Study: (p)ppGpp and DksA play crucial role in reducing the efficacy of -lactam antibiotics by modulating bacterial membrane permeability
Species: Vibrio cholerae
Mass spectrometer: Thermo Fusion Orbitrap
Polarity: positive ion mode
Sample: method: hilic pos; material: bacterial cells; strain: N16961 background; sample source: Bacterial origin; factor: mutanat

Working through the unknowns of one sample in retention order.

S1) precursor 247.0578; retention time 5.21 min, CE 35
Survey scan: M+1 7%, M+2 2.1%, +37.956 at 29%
75.044[27];
98.985[999] H4O4P+;
173.022[207] C3H10O6P+ loss of C3H6O2
Interpretation: [M+H]+ of C6H15O8P, probably glycero-3-phospho-(1'-glycerol), O=P(O)(OCC(O)CO)OCC(O)CO.
Ranked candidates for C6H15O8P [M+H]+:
  glycero-3-phospho-(1'-glycerol), O=P(O)(OCC(O)CO)OCC(O)CO, p=72%
  O=P(O)(OCC(O)CO)OC(CO)CO, p=4%
  not listed, p=24%

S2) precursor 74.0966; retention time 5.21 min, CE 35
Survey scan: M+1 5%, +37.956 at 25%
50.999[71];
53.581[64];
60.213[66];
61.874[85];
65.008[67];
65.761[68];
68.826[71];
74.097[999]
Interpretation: Best ion formula, uncertain: C4H12N+. A better scan would help confirm this.

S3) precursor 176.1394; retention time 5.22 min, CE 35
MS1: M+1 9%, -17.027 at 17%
58.066[67] C3H8N+;
59.061[29];
59.073[74];
118.087[999] C5H12NO2+ loss of C2H6N2
Interpretation: Best ion formula, uncertain: C7H18N3O2+.

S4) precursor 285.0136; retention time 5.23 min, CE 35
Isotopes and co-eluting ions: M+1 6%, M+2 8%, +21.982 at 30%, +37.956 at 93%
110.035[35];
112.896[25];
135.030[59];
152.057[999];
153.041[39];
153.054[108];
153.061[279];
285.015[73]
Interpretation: The ion is C6H15KO8P+. Another ion of the same compound would help confirm this. Some main peaks are unassigned, so the spectrum may be mixed.

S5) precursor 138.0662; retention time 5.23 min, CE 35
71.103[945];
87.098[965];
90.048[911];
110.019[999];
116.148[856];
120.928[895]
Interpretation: Best ion formula, uncertain: C6H8N3O+. Some main peaks are unassigned, so the spectrum may be mixed.

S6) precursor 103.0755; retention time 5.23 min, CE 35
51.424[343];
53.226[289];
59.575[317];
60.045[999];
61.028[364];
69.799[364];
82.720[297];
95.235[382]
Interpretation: The ion is C5H11O2+. Possibly formed in the source. Some main peaks are unassigned, so the spectrum may be mixed.

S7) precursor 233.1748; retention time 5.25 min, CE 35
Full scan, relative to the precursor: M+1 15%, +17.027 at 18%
57.034[999] C3H5O+;
58.946[81];
59.050[430] C3H7O+;
63.085[62];
70.065[85];
72.081[129];
81.070[68] C6H9+;
114.092[377];
131.118[97];
157.919[63];
165.829[64]
Interpretation: Best ion formula, uncertain: C12H25O4+.

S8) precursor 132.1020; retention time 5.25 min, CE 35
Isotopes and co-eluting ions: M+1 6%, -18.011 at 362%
50.420[22];
57.853[24];
59.403[24];
64.317[22];
69.070[196] C5H9+ loss of CH5NO2;
76.371[28];
78.427[25];
86.097[999] C5H12N+ loss of CH2O2
Interpretation: Likely formula C6H13NO2 ([M+H]+, ion C6H14NO2+).
Ranked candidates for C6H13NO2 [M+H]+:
  Isoleucine, CCC(C)C(N)C(=O)O, p=30%
  Norleucine, CCCCC(N)C(=O)O, p=6%
  not listed, p=64%

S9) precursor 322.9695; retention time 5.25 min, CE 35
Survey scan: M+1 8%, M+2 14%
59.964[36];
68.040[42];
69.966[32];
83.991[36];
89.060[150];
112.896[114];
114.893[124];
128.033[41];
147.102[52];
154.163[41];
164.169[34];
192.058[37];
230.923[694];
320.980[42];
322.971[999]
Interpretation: Likely inorganic or metal-containing ion.

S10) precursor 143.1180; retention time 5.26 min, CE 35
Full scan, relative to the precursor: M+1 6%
50.916[37];
54.080[39];
56.050[40] C3H6N+ loss of C4H9NO;
57.898[46];
70.065[40] C4H8N+ loss of C3H7NO;
72.081[56] C4H10N+ loss of C3H5NO;
98.097[104] C6H12N+ loss of CH3NO;
125.108[92] C7H13N2+ loss of H2O;
126.092[56] C7H12NO+ loss of NH3;
129.931[42];
141.117[37];
143.118[999] C7H15N2O+ precursor
Interpretation: Likely formula C7H14N2O ([M+H]+, ion C7H15N2O+).

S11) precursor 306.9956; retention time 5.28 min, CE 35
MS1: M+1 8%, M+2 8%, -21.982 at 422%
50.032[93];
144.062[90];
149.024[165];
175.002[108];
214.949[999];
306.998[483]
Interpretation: Likely inorganic or metal-containing ion. A better scan would help confirm this.

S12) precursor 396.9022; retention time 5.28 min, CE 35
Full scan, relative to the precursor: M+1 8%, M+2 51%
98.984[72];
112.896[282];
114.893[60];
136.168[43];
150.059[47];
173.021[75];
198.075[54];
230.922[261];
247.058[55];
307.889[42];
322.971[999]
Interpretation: Likely inorganic or metal-containing ion.

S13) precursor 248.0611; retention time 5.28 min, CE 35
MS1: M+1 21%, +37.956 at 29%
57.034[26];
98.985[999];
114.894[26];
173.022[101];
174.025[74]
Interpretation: [M+H]+ of C6H15O8P; best candidate, uncertain: glycero-3-phospho-(1'-glycerol), O=P(O)(OCC(O)CO)OCC(O)CO. The selected precursor is its M+1 isotope peak.

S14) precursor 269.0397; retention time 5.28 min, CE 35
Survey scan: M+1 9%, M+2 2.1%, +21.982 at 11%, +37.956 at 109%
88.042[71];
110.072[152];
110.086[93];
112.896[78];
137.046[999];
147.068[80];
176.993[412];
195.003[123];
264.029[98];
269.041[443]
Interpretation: The ion is C6H15NaO8P+. Another ion of the same compound would help confirm this.

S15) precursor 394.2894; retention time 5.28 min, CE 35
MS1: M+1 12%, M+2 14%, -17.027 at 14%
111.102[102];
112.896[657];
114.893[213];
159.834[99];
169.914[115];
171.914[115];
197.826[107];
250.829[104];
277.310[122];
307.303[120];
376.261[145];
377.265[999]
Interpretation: Best ion formula, uncertain: C21H37N4O3+. The selected precursor is its M+1 isotope peak.
